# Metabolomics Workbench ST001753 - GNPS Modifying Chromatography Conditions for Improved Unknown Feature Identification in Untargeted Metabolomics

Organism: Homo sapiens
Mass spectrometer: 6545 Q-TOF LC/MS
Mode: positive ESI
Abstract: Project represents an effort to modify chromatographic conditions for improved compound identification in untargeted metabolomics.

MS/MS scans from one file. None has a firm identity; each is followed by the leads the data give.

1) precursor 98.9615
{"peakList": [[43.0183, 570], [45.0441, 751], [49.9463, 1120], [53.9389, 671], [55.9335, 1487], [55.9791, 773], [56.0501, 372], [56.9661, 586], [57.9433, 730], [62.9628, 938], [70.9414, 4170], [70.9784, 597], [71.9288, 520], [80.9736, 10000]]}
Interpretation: Reads as inorganic or metal-containing ion. Estimated probability 0.80.

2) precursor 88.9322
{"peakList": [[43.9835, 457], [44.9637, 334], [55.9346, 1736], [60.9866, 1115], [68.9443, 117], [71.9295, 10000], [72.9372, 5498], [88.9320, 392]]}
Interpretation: Reads as inorganic or metal-containing ion. Estimated probability 0.80.

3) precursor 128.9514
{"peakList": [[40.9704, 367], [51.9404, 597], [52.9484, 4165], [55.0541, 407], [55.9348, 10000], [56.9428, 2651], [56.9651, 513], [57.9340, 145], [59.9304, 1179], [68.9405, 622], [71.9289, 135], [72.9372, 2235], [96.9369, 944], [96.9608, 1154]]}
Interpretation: Reads as inorganic or metal-containing ion. Estimated probability 0.80.

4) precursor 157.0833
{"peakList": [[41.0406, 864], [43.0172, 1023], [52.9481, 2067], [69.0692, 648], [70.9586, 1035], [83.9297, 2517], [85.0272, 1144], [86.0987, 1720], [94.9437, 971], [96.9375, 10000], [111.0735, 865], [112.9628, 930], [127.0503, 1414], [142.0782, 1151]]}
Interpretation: Small ions: 127.0503 C5H7N2O2+. No formula scored well. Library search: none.

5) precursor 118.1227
{"peakList": [[42.0338, 262], [44.0504, 2915], [45.0343, 822, "C2H5O+"], [58.0656, 6904, "C3H8N+"], [59.0733, 10000], [67.9365, 281], [71.9292, 806], [72.0809, 1355, "C4H10N+"], [72.9367, 968], [73.9372, 264], [74.0961, 493, "C4H12N+"], [85.9380, 188], [100.1122, 1145, "C6H14N+"], [118.1223, 846, "precursor"]]}
Interpretation: [M+H]+ of C6H15NO, probably N,N-Diethylethanolamine, CCN(CC)CCO. Likely class: Organonitrogen compounds. Estimated probability 0.79.
Possible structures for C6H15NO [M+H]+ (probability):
N,N-Diethylethanolamine, CCN(CC)CCO, p=79%
none of these, p=21%

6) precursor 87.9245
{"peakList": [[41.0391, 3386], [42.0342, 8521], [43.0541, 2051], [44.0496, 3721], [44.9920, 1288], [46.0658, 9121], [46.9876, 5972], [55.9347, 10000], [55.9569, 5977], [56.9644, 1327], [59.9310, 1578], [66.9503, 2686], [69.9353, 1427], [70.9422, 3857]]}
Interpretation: No formula scored well. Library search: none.

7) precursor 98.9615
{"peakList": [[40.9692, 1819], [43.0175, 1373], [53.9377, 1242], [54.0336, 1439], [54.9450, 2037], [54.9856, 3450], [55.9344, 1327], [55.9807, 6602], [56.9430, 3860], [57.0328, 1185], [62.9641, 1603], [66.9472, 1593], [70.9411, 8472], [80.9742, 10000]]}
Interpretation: Reads as inorganic or metal-containing ion. Estimated probability 0.80.

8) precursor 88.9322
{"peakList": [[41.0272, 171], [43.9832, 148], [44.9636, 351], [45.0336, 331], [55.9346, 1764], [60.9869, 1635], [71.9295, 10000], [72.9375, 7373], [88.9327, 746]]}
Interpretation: Reads as inorganic or metal-containing ion. Estimated probability 0.80.

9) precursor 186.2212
{"peakList": [[41.0393, 1306, "C3H5+"], [57.0698, 2048, "C4H9+"], [67.0553, 475], [70.0639, 427], [74.0966, 3179, "C4H12N+"], [109.9613, 504], [127.0322, 1132], [130.0423, 583], [130.1587, 6665, "C8H20N+"], [138.9575, 573], [138.9785, 394], [153.9812, 678], [154.9597, 475], [186.2205, 10000, "precursor"]]}
Interpretation: Tentative composition C12H28N+. The call may need more than this one scan. Estimated probability 0.82.

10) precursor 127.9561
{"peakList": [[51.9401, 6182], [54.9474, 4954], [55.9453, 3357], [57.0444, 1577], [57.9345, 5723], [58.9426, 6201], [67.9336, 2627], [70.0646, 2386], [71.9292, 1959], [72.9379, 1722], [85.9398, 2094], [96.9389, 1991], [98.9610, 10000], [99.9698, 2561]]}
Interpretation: Reads as inorganic or metal-containing ion. Estimated probability 0.80.

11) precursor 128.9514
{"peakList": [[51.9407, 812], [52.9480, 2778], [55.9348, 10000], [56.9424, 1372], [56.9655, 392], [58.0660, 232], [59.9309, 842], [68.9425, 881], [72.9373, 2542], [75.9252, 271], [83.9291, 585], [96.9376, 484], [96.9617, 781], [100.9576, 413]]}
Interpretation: Reads as inorganic or metal-containing ion. Estimated probability 0.80.

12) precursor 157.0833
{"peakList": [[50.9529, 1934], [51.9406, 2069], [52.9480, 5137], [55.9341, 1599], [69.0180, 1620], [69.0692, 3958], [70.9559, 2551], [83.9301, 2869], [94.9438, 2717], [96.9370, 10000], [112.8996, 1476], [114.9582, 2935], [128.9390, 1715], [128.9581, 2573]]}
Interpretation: Small ions: 69.0692 C5H9+. No formula scored well. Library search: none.

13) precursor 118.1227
{"peakList": [[44.0498, 3623, "C2H6N+"], [45.0340, 1151, "C2H5O+"], [46.0641, 294], [58.0655, 7666, "C3H8N+"], [59.0732, 10000], [71.9295, 820], [72.0809, 2274, "C4H10N+"], [72.9369, 1288], [73.9373, 476], [74.0956, 721, "C4H12N+"], [76.9332, 354], [91.0538, 245], [100.1120, 1926, "C6H14N+"], [118.1232, 1205, "precursor"]]}
Interpretation: [M+H]+ of C6H15NO, probably N,N-Diethylethanolamine, CCN(CC)CCO. Likely class: Organonitrogen compounds. Estimated probability 0.79.
Possible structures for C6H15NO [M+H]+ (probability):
N,N-Diethylethanolamine, CCN(CC)CCO, p=79%
none of these, p=21%

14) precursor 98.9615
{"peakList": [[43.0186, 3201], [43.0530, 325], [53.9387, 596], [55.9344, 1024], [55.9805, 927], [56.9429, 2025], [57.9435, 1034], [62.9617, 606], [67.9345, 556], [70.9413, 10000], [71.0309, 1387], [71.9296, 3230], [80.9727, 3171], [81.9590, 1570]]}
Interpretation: Reads as inorganic or metal-containing ion. Estimated probability 0.80.

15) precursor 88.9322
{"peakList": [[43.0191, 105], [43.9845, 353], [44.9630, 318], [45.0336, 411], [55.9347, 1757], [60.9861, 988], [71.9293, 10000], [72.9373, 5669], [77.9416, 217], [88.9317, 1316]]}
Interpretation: Reads as inorganic or metal-containing ion. Estimated probability 0.80.

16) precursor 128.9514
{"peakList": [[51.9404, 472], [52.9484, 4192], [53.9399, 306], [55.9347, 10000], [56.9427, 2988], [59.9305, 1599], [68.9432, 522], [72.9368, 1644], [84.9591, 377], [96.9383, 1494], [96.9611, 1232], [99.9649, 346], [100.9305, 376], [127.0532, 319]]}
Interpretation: Reads as inorganic or metal-containing ion. Estimated probability 0.80.

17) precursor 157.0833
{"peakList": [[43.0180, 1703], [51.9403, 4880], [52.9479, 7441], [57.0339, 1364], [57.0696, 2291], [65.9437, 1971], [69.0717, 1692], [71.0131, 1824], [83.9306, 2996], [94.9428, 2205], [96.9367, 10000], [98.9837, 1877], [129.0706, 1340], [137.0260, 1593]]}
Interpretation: Reads as inorganic or metal-containing ion. Estimated probability 0.80.

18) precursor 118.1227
{"peakList": [[44.0500, 3928, "C2H6N+"], [45.0341, 2319, "C2H5O+"], [58.0656, 10000, "C3H8N+"], [59.0733, 9351], [60.0771, 273], [67.9356, 379], [71.9297, 909], [72.0807, 2408, "C4H10N+"], [72.9369, 1307], [73.9371, 415], [74.0959, 698, "C4H12N+"], [91.0536, 371], [100.1118, 1560, "C6H14N+"], [118.1224, 1437, "precursor"]]}
Interpretation: [M+H]+ of C6H15NO, probably N,N-Diethylethanolamine, CCN(CC)CCO. Likely class: Organonitrogen compounds. Estimated probability 0.79.
Possible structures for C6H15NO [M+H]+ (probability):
N,N-Diethylethanolamine, CCN(CC)CCO, p=79%
none of these, p=21%

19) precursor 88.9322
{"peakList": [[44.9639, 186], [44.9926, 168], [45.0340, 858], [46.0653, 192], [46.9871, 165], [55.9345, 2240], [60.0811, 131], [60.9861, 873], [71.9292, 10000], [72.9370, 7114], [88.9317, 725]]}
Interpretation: Reads as inorganic or metal-containing ion. Estimated probability 0.80.

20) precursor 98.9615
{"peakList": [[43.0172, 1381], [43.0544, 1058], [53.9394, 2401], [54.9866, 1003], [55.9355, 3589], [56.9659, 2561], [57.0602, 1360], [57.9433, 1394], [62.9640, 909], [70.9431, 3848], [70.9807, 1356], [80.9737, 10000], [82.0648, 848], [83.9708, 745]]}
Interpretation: Reads as inorganic or metal-containing ion. Estimated probability 0.80.

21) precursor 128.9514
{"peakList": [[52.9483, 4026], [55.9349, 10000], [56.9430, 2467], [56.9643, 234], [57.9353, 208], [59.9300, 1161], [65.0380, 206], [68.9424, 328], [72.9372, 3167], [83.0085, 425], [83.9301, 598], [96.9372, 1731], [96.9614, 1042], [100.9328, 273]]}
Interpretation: Reads as inorganic or metal-containing ion. Estimated probability 0.80.

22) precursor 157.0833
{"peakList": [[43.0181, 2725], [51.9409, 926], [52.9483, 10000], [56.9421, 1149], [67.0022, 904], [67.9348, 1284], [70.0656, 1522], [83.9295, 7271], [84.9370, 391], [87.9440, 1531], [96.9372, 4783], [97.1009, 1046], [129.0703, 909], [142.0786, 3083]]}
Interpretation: Reads as inorganic or metal-containing ion. Estimated probability 0.80.

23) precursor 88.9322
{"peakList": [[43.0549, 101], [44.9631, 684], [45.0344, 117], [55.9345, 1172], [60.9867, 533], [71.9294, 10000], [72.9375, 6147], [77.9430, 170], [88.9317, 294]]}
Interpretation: Reads as inorganic or metal-containing ion. Estimated probability 0.80.

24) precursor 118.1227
{"peakList": [[44.0499, 2141, "C2H6N+"], [45.0340, 1359, "C2H5O+"], [46.0647, 171], [55.9346, 444], [58.0657, 8120, "C3H8N+"], [59.0733, 10000], [71.9302, 568], [72.0812, 1418, "C4H10N+"], [72.9367, 1556], [73.9388, 228], [74.0971, 707, "C4H12N+"], [85.9382, 214], [100.1125, 1991, "C6H14N+"], [118.1231, 893, "precursor"]]}
Interpretation: [M+H]+ of C6H15NO, probably N,N-Diethylethanolamine, CCN(CC)CCO. Likely class: Organonitrogen compounds. Estimated probability 0.79.
Possible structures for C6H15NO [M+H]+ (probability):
N,N-Diethylethanolamine, CCN(CC)CCO, p=79%
none of these, p=21%

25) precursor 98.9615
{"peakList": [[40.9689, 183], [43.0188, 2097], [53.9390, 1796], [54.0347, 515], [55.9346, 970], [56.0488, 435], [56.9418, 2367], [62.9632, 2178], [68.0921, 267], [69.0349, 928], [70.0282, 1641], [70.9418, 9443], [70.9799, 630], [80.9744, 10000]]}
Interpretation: Reads as inorganic or metal-containing ion. Estimated probability 0.80.

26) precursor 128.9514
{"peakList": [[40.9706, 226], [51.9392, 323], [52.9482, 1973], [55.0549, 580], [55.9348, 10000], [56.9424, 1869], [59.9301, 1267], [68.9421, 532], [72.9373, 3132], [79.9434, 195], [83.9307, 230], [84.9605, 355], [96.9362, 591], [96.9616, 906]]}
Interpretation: Reads as inorganic or metal-containing ion. Estimated probability 0.80.

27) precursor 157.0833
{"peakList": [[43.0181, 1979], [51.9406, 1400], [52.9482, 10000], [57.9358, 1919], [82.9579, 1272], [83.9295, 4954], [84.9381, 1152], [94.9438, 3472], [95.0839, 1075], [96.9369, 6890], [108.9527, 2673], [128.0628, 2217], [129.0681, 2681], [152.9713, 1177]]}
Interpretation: Reads as inorganic or metal-containing ion. Estimated probability 0.80.

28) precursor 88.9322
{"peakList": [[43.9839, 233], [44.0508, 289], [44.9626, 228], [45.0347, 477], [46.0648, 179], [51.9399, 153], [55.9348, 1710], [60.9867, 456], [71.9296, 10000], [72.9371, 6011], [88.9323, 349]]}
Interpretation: Reads as inorganic or metal-containing ion. Estimated probability 0.80.

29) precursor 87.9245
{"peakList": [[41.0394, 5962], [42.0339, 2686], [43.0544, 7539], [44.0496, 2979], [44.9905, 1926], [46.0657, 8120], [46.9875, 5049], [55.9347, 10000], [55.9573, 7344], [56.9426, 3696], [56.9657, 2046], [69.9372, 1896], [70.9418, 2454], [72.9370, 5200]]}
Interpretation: No formula scored well. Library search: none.
